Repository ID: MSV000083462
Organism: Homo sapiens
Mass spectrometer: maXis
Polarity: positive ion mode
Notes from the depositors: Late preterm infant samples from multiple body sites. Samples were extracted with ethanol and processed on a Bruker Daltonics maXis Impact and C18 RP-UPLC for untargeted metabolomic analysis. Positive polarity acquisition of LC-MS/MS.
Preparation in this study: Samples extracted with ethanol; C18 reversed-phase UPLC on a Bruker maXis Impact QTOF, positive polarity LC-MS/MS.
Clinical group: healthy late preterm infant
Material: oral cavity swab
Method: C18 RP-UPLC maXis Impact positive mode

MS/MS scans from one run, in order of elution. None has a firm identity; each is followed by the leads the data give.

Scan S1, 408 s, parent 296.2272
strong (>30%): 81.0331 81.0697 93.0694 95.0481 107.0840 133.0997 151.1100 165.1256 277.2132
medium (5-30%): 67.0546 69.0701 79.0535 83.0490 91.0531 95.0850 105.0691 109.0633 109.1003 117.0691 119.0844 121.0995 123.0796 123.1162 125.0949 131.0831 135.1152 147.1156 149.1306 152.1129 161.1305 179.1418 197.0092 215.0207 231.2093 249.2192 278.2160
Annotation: Tentatively the lipid FA 18:3;O (C18H30O3, [M+H]+). The selected precursor is its M+1 isotope peak. (p = 0.60)

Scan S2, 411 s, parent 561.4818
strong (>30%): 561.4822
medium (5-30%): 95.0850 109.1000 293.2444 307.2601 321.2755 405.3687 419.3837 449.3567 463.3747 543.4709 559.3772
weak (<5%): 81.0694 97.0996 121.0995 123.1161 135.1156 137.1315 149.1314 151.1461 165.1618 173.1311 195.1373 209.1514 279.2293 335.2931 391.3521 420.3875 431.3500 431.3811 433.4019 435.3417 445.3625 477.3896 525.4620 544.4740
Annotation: The ion is C36H65O4+. A better scan would help confirm this. (p = 0.91).
Fragment ions: 561.4822 precursor; 543.4709 C36H63O3+ (H2O lost); 525.4620 C36H61O2+ (2 H2O lost); 477.3896 C30H53O4+ (C6H12 lost); 463.3747 C29H51O4+ (C7H14 lost); 449.3567 C28H49O4+; 445.3625 C29H49O3+; 435.3417 C27H47O4+; 433.4019 C29H53O2+; 431.3500 C28H47O3+; 419.3837 C28H51O2+; 405.3687 C27H49O2+; 391.3521 C26H47O2+; 335.2931 C22H39O2+; 321.2755 C21H37O2+; 307.2601 C20H35O2+; 293.2444 C19H33O2+; 279.2293 C18H31O2+; 209.1514 C13H21O2+; 195.1373 C12H19O2+; 173.1311 C13H17+; 165.1618 C12H21+; 151.1461 C11H19+; 149.1314 C11H17+; 137.1315 C10H17+; 135.1156 C10H15+; 123.1161 C9H15+; 121.0995 C9H13+; 109.1000 C8H13+; 97.0996 C7H13+; 95.0850 C7H11+; 81.0694 C6H9+

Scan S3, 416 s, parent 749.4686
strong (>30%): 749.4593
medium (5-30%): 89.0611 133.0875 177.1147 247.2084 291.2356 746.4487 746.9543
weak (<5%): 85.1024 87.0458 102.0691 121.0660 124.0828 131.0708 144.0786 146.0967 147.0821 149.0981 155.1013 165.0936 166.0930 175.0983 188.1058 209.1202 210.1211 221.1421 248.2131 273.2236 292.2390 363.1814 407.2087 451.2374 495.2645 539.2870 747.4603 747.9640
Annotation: Fragments with one fitting formula: 89.0611 C4H9O2+, 85.1024 C6H13+. Commonly read as 89.0611 (polyethylene glycol unit), though other structures fit.

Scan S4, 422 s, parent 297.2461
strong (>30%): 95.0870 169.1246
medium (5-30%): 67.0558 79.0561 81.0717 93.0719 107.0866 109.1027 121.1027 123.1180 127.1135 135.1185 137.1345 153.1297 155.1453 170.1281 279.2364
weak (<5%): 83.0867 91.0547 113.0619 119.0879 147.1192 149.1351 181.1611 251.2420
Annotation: Fragments with one fitting formula: 123.1180 C9H15+, 121.1027 C9H13+, 109.1027 C8H13+, 107.0866 C8H11+, 95.0870 C7H11+, 67.0558 C5H7+.

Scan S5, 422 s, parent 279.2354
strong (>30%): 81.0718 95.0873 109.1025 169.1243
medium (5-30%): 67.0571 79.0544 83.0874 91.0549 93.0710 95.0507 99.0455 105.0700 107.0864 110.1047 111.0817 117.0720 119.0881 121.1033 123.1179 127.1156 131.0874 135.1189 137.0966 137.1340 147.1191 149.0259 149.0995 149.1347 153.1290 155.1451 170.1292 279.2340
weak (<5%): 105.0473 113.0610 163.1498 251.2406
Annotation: Fragments with one fitting formula: 137.1340 C10H17+, 123.1179 C9H15+, 109.1025 C8H13+, 107.0864 C8H11+, 99.0455 C5H7O2+, 95.0507 C6H7O+, 93.0710 C7H9+.

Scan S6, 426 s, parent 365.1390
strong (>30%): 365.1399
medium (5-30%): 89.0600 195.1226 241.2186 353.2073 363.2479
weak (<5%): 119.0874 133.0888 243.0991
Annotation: Best ion formula, uncertain: C20H22NaO5+. A better scan would help confirm this.

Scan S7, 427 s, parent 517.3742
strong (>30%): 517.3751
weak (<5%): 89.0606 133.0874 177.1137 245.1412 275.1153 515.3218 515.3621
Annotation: Likely formula C26H54O8 ([M+Na]+, ion C26H54NaO8+). This ion alone may not settle the call. (p = 0.70).
Fragment ions: 517.3751 precursor; 177.1137 C8H17O4+; 133.0874 C6H13O3+; 89.0606 C4H9O2+

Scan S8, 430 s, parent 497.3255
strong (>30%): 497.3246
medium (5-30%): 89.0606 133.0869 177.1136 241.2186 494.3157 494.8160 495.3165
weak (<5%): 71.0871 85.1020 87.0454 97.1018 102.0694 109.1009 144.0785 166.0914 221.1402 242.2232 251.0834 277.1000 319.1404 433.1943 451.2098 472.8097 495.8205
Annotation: Fragments with one fitting formula: 97.1018 C7H13+, 89.0606 C4H9O2+, 87.0454 C4H7O2+, 85.1020 C6H13+, 71.0871 C5H11+. Commonly read as 89.0606 (polyethylene glycol unit), though other structures fit.

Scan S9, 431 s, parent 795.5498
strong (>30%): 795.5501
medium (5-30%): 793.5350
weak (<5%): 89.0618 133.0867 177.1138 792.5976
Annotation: Best ion formula, uncertain: C39H80NaO14+. This ion alone may not settle the call.

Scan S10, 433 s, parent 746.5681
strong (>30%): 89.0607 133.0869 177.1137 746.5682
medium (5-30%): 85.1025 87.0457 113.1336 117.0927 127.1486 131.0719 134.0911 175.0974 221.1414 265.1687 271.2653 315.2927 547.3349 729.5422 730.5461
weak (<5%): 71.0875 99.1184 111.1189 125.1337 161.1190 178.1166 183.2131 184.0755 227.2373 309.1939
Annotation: Neutral losses: NH3 to 729.5422. Fragments with one fitting formula: 127.1486 C9H19+, 117.0927 C6H13O2+, 113.1336 C8H17+, 89.0607 C4H9O2+, 87.0457 C4H7O2+, 85.1025 C6H13+. Commonly read as 89.0607 (polyethylene glycol unit), though other structures fit.

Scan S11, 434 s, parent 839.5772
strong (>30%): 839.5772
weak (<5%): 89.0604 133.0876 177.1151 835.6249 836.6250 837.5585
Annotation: Best ion formula, uncertain: C41H84NaO15+. A better scan would help confirm this.

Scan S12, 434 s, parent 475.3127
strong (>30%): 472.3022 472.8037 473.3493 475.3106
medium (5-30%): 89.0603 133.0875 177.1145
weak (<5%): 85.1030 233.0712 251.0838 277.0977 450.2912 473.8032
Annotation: Best ion formula, uncertain: C27H43N2O5+. The call may need more than this one scan.

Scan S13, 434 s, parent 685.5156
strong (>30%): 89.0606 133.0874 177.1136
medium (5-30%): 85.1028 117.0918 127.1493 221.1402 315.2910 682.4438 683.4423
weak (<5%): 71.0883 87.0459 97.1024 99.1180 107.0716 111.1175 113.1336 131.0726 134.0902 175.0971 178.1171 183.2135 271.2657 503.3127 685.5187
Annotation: Likely formula C35H72O12 ([M+H]+, ion C35H73O12+). Class: Organooxygen compounds. (p = 0.89).
Ranked candidates for C35H72O12 [M+H]+: CCCCCCCCCCCCCOCCOCCOCCOCCOCCOCCOCCOCCOCCOCCOCCO 42%; CC(C)CCCCCCCCCCOCCOCCOCCOCCOCCOCCOCCOCCOCCOCCOCCO 5%; something else 53%
Fragment ions: 315.2910 C19H39O3+; 221.1402 C10H21O5+; 177.1136 C8H17O4+; 133.0874 C6H13O3+; 127.1493 C9H19+; 117.0918 C6H13O2+; 113.1336 C8H17+; 111.1175 C8H15+; 89.0606 C4H9O2+; 85.1028 C6H13+

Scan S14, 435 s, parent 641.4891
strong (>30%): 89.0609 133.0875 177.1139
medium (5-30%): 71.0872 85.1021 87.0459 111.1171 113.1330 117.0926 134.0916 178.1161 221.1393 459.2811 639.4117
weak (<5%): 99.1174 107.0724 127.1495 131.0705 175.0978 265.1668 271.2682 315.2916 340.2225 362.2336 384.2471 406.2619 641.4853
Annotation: Likely formula C33H68O11 ([M+H]+, ion C33H69O11+). A better scan would help confirm this. (p = 0.91).
Ranked candidates for C33H68O11 [M+H]+: C13-Alcohol-10-ethoxylate, CCCCCCCCCCCCCOCCOCCOCCOCCOCCOCCOCCOCCOCCOCCO 30%; CC(C)CCCCCCCCCCOCCOCCOCCOCCOCCOCCOCCOCCOCCOCCO 3%; something else 67%
Fragment ions: 641.4853 precursor; 459.2811 C20H43O11+; 221.1393 C10H21O5+; 133.0875 C6H13O3+; 131.0705 C6H11O3+; 127.1495 C9H19+; 117.0926 C6H13O2+; 113.1330 C8H17+; 111.1171 C8H15+; 99.1174 C7H15+; 89.0609 C4H9O2+; 85.1021 C6H13+; 71.0872 C5H11+

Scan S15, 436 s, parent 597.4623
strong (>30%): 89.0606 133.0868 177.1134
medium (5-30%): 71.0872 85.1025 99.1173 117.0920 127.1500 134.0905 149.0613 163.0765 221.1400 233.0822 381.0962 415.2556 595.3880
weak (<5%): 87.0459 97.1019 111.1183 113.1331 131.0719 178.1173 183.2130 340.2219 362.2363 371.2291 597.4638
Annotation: Best ion formula, uncertain: C31H65O10+. A better scan would help confirm this. (p = 0.61).
Ranked candidates for C31H64O10 [M+H]+: CCCCCCCCCCCCCOCCOCCOCCOCCOCCOCCOCCOCCOCCO 14%; something else 86%
Fragment ions: 415.2556 C18H39O10+; 221.1400 C10H21O5+; 177.1134 C8H17O4+; 163.0765 C10H11O2+; 149.0613 C9H9O2+; 133.0868 C6H13O3+; 117.0920 C6H13O2+; 113.1331 C8H17+; 99.1173 C7H15+; 89.0606 C4H9O2+; 85.1025 C6H13+; 71.0872 C5H11+

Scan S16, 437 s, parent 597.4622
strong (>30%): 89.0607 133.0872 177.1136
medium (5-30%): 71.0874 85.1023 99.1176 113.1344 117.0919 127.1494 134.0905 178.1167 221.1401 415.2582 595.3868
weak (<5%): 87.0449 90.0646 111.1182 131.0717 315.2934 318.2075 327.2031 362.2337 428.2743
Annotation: Likely formula C31H64O10 ([M+H]+, ion C31H65O10+). A better scan would help confirm this. (p = 0.74).
Ranked candidates for C31H64O10 [M+H]+: CCCCCCCCCCCCCOCCOCCOCCOCCOCCOCCOCCOCCOCCO 19%; CC(C)CCCCCCCCCCOCCOCCOCCOCCOCCOCCOCCOCCOCCO 3%; something else 78%
Fragment ions: 221.1401 C10H21O5+; 177.1136 C8H17O4+; 133.0872 C6H13O3+; 131.0717 C6H11O3+; 127.1494 C9H19+; 117.0919 C6H13O2+; 111.1182 C8H15+; 99.1176 C7H15+; 89.0607 C4H9O2+; 85.1023 C6H13+
